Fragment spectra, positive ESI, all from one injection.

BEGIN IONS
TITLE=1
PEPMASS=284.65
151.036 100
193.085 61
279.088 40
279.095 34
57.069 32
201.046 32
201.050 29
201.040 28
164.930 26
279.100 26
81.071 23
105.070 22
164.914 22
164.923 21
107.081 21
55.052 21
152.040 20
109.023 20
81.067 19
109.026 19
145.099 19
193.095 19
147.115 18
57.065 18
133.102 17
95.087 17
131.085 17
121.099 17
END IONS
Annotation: Not annotated. It comes off at 16.2 min.

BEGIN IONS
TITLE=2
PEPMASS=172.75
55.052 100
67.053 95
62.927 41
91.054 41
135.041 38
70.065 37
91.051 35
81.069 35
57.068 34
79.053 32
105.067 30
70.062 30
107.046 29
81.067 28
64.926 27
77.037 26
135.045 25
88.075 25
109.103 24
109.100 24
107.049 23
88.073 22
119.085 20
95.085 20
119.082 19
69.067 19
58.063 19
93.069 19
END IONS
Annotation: Unknown. It comes off at 16.2 min.

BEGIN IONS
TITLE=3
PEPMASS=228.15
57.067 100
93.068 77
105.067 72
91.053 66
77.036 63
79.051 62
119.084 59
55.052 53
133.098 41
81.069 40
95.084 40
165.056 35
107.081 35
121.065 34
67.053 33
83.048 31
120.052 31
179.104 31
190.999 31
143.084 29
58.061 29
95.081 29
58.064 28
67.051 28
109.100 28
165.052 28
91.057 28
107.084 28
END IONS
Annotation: Low-mass fragments fit 107.081 C3H11N2O2+. It comes off at 16.2 min.

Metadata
Species named by the depositors: Water
Preparation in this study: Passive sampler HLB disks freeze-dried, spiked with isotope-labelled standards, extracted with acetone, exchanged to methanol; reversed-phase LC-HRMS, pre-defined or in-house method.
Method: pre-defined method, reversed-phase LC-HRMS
Material: river water passive sampler extract
